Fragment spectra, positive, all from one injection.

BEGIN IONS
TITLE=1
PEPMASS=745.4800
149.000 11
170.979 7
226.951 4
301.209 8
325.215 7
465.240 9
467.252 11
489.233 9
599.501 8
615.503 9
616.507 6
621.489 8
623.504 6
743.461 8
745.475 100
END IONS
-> Ion C41H71NaO8P+, likely [M+Na]+ of C41H71O8P; structure open. A better scan would help confirm this. Confidence 0.81. Retention 12.1 min.
Structure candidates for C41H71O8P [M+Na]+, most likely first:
- CCC=CCC=CCC=CCCCCCCCC(=O)OC(COC(=O)CCCCCCCC=CCC=CCCCCC)COP(=O)(O)OCC 0.30
- other 0.70

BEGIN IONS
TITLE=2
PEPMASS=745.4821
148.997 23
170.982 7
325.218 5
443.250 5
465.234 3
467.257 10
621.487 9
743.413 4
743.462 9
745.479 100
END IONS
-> Tentative composition C41H71NaO8P+. A better scan would help confirm this. Confidence 0.68. Retention 12.1 min.
Structure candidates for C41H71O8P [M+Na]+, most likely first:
- CCC=CCC=CCC=CCCCCCCCC(=O)OC(COC(=O)CCCCCCCC=CCC=CCCCCC)COP(=O)(O)OCC 0.26
- other 0.74

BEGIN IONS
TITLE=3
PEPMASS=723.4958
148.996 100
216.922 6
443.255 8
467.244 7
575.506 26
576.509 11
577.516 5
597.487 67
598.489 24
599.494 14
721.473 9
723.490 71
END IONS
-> Tentatively CCCCCC=CCC=CCCCCCCCC(=O)OCC(COP(=O)(O)OCC)OC(=O)CCCCCCCCCCCCCCC or a related isomer (C39H73O8P, [M+Na]+). Confidence 0.53. Retention 12.3 min.
Structure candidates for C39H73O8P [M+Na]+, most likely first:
- 1-palmitoyl-2-linoleoyl-glycero-3-phosphoethanol, CCCCCC=CCC=CCCCCCCCC(=O)OC(COC(=O)CCCCCCCCCCCCCCC)COP(=O)(O)OCC 0.30
- CCCCCC=CCC=CCCCCCCCC(=O)OCC(COP(=O)(O)OCC)OC(=O)CCCCCCCCCCCCCCC 0.20
- CCCCCC=CCC=CCCCCCCCC(=O)OC(COC(=O)C(C)CCCCCCCCCCCCC)COP(=O)(O)OCC 0.04
- other 0.46

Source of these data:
Source given for the study: food metagenome
Instrument: maXis
Sample: setting: solid material, frozen; extract: ethanol-water (19:1); material: Onions_mature_raw; food category: food_source_plant; method: C18 reverse phase UHPLC, ESI positive, Bruker maXis impact HD
Dataset: GFOP - Food - Beverage - Data set 1
MassIVE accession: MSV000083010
